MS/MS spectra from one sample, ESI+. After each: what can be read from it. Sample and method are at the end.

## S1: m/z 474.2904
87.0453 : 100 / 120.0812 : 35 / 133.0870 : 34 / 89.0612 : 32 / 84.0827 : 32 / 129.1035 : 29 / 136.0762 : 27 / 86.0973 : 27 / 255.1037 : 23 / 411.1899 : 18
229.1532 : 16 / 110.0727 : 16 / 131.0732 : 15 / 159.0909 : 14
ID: By mass alone: 120.0812 C8H10N+, 89.0612 C4H9O2+, 87.0453 C4H7O2+, 86.0973 C5H12N+. Formula: undetermined. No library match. RT 3.5 min.

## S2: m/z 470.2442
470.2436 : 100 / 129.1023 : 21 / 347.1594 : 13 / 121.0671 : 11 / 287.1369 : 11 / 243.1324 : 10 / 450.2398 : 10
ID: Ion formula probably C20H40NO9S+. Another ion of the same compound would help confirm this. RT 4.4 min.

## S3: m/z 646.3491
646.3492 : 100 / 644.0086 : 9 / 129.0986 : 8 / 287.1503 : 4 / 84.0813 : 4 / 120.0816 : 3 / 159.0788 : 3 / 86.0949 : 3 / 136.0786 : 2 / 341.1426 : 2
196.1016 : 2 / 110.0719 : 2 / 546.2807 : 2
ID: By mass alone: 120.0816 C8H10N+, 84.0813 C5H10N+. Formula: undetermined. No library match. RT 4.6 min.

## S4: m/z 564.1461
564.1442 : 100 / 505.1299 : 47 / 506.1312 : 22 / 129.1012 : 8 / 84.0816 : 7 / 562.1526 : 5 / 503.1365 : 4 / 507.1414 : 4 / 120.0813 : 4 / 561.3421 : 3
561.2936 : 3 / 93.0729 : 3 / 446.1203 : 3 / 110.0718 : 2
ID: By mass alone: 120.0813 C8H10N+, 84.0816 C5H10N+. Formula: undetermined. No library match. RT 4.9 min.

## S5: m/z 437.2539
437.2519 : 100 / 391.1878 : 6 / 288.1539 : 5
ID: Ion formula probably C22H38NaO7+. Another ion of the same compound would help confirm this. RT 5.5 min.

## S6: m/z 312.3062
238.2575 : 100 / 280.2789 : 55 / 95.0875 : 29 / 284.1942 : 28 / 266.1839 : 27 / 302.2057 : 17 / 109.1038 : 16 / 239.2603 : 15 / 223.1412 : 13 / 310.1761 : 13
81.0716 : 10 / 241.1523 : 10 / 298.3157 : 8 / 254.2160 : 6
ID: Mass differences fit CH4O to 280.2789. By mass alone: 81.0716 C6H9+. Formula: undetermined. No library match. RT 6.4 min.

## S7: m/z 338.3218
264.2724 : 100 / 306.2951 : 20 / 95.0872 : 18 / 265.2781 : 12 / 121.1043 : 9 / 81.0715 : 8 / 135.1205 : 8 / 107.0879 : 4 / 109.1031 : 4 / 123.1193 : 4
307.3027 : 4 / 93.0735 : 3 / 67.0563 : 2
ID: Mass differences fit CH4O to 306.2951. By mass alone: 95.0872 C7H11+, 81.0715 C6H9+. Formula: undetermined. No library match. RT 6.5 min.

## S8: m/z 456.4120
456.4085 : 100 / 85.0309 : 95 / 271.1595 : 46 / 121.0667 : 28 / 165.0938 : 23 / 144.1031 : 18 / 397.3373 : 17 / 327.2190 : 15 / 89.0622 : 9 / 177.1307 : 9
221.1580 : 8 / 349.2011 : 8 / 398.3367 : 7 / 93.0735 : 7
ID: Mass differences fit C3H9N to 397.3373. Formula: undetermined. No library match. RT 7.8 min.

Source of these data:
Source: Homo sapiens
MS platform: maXis
Preparation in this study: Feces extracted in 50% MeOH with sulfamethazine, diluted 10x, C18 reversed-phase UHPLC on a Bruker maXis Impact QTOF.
Method: C18 RP-UHPLC, Bruker maXis Impact
Clinical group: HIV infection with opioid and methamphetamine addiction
Material: feces
Extract: 50% methanol
Treatment: with buffer
Dataset: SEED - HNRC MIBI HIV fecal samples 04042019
